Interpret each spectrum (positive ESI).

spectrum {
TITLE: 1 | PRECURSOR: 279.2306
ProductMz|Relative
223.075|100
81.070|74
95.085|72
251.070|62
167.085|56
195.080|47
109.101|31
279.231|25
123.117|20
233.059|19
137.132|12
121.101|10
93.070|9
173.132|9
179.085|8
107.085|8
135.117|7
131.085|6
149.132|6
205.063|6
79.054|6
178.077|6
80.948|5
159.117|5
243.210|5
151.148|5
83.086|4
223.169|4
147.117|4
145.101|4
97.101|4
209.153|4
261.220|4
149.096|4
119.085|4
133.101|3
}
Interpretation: Composition C18H31O2+; not identified further. Much of the strong signal is not assigned to this ion. Elutes at 5.1 min.

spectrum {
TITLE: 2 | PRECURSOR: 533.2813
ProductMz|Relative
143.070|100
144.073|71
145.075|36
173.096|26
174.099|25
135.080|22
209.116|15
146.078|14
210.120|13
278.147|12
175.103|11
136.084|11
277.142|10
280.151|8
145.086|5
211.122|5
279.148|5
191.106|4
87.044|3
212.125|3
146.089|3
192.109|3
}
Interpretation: Fragments with one fitting formula: 145.086 C7H13O3+, 143.070 C7H11O3+, 135.080 C9H11O+. Elutes at 5.1 min.

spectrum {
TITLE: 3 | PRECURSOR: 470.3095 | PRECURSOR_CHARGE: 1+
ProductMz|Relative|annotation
175.096|100|C8H15O4+
323.148|58|
267.122|37|C14H19O5+
379.210|36|
323.185|20|C18H27O5+ (loss of C7H17NO2)
219.174|20|C15H23O+
163.111|15|C11H15O+
341.159|14|C17H25O7+ (loss of C8H19N)
83.049|13|C5H7O+
107.049|11|C7H7O+
149.059|10|C9H9O2+
113.059|6|C6H9O2+
101.060|4|C5H9O2+
177.127|3|
127.075|3|
}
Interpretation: C25H44NO7+; most likely C25H40O7 as [M+NH4]+. No structure assigned. (p = 0.84). Elutes at 5.0 min.
Candidates for C25H40O7 [M+NH4]+, with the chance of each: CCC(=O)OCC(CO)(CO)COC(=O)CCc1cc(C(C)(C)C)c(O)c(C(C)(C)C)c1 (in silico) (20%) | other (80%)

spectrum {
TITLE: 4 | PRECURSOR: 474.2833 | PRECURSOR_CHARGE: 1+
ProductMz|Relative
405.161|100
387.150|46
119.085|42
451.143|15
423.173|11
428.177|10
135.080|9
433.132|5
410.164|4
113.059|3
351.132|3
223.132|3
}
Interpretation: Best ion formula, uncertain: C27H40NO6+. A better scan would help confirm this. Much of the strong signal is not assigned to this ion. Elutes at 4.9 min.

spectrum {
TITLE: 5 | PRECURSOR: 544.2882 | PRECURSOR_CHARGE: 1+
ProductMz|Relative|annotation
143.070|100|C7H11O3+
173.095|23|C12H13O+
209.117|18|C12H17O3+
277.143|18|C16H21O4+
135.080|16|C9H11O+
146.982|15|
485.261|12|
339.289|9|
86.096|4|
191.106|3|
}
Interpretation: C30H42NO8+; most likely C30H38O8 as [M+NH4]+. No structure assigned. Class: Benzene and substituted derivatives. (p = 0.83). Elutes at 5.1 min.

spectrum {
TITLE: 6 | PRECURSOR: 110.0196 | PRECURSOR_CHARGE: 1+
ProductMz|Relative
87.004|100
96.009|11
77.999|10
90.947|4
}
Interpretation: Likely magnesium adduct ion: MgC2H4N3O+. (p = 0.92). Elutes at 5.0 min.

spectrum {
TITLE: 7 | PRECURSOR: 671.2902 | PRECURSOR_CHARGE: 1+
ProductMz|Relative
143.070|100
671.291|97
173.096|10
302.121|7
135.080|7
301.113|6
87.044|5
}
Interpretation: Candidate ion formulas, none certain: C32H47O15+ (96% of fragment height). The first would be C32H46O15 as [M+H]+. Under C32H47O15+: main product ions: 301.113 C10H21O10+, 173.096 C12H13O+, 143.070 C7H11O3+, 135.080 C9H11O+, 87.044 C4H7O2+. Elutes at 5.1 min.

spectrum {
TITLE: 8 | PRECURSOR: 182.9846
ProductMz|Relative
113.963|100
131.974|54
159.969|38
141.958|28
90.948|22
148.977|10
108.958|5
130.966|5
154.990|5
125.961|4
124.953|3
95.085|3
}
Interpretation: Reads as inorganic or metal-containing ion. (p = 0.80). Elutes at 5.1 min.

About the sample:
Sample origin: Homo sapiens
Mass spectrometer: Q Exactive
Study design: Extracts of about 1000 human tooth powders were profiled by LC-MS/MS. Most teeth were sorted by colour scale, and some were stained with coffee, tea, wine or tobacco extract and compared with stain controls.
Material: tooth powder
Method: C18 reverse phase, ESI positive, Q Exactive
Extract: methanol-water (1:1)
Clinical group: no disease reported
Data set: phase2 1000 teeth
